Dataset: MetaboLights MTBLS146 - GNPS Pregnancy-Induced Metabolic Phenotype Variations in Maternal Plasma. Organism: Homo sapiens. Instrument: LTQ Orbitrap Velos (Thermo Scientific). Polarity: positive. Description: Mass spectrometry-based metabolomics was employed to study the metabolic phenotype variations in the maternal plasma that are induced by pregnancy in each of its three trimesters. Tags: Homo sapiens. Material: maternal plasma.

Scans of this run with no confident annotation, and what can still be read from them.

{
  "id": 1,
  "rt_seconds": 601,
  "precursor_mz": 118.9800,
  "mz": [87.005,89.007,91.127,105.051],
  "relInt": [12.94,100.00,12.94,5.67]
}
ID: Likely inorganic or metal-containing ion. This scan alone may not settle the call.

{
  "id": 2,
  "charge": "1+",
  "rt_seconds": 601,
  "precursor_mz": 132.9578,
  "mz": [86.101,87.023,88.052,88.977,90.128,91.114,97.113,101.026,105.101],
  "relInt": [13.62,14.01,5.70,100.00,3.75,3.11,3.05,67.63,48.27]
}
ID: Likely inorganic or metal-containing ion. This scan alone may not settle the call.

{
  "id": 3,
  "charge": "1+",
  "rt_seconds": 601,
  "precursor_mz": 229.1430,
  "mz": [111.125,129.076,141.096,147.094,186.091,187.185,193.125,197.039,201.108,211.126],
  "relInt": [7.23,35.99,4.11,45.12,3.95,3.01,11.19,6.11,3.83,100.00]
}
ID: Best ion formula, uncertain: C12H21O4+. This scan alone may not settle the call. Much of the strong signal is not assigned to this ion.

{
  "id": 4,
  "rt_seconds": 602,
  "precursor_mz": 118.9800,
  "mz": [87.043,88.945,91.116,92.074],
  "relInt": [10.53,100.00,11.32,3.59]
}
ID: Likely inorganic or metal-containing ion. This scan alone may not settle the call.

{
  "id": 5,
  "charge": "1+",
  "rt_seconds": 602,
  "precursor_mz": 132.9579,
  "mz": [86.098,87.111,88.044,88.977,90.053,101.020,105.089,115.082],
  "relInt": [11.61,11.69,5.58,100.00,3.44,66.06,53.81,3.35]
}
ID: Likely inorganic or metal-containing ion. This scan alone may not settle the call.

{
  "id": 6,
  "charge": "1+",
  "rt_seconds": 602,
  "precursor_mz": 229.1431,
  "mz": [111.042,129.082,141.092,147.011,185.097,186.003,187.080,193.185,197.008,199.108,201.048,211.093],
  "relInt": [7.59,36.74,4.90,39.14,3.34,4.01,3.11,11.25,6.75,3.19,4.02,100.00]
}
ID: Ion formula C12H21O4+; adduct and structure open. This scan alone may not settle the call. Much of the strong signal is not assigned to this ion.

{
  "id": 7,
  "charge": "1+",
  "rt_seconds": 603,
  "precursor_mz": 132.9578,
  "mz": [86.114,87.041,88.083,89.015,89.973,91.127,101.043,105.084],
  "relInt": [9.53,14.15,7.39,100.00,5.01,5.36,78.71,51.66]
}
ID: Likely inorganic or metal-containing ion. This scan alone may not settle the call.

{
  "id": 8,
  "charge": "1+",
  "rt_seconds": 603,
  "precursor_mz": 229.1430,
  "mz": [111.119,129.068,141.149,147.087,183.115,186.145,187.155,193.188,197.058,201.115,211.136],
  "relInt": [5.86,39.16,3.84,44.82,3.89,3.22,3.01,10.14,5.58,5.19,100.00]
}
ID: Best ion formula, uncertain: C12H21O4+. This scan alone may not settle the call.

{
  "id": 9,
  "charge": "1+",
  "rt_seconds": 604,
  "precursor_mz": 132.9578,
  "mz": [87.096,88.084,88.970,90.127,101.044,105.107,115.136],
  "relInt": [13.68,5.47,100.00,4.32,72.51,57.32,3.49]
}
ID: Likely inorganic or metal-containing ion. This scan alone may not settle the call.

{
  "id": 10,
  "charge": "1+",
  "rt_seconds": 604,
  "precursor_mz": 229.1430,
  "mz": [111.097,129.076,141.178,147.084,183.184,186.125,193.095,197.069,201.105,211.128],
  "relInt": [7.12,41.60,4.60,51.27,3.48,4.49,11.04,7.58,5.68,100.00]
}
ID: Best ion formula, uncertain: C12H21O4+. This scan alone may not settle the call. Much of the strong signal is not assigned to this ion.

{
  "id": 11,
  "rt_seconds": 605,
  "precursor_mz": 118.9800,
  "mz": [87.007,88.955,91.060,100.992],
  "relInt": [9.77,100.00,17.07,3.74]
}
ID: Likely inorganic or metal-containing ion. This scan alone may not settle the call.

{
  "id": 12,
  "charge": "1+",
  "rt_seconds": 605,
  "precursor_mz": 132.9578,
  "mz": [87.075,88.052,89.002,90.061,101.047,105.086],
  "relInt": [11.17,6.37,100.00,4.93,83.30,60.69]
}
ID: Likely inorganic or metal-containing ion. This scan alone may not settle the call.

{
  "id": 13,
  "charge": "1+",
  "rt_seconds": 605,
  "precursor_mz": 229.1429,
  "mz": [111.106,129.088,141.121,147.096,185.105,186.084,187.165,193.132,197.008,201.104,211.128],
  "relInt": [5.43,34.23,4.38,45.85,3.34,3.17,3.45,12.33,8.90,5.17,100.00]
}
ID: Ion formula C12H21O4+; adduct and structure open. This scan alone may not settle the call.

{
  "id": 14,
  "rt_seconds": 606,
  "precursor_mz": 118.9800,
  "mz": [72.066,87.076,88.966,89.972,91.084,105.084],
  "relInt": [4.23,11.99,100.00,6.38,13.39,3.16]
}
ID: Likely inorganic or metal-containing ion. This scan alone may not settle the call.

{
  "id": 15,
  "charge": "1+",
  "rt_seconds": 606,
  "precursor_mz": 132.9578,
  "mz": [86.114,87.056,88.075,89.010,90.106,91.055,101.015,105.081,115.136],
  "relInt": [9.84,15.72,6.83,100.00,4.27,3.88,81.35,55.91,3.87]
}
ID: Likely inorganic or metal-containing ion. This scan alone may not settle the call.

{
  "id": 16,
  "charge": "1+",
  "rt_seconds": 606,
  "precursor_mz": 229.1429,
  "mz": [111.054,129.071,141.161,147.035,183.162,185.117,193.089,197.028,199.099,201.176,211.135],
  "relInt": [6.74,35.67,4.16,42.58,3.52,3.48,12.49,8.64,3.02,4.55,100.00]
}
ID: C12H21O4+; most likely C12H20O4 as [M+H]+. No structure assigned. This scan alone may not settle the call.
Peaks:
- 129.071 = C10H9+
- 211.135 = C12H19O3+ (H2O lost)
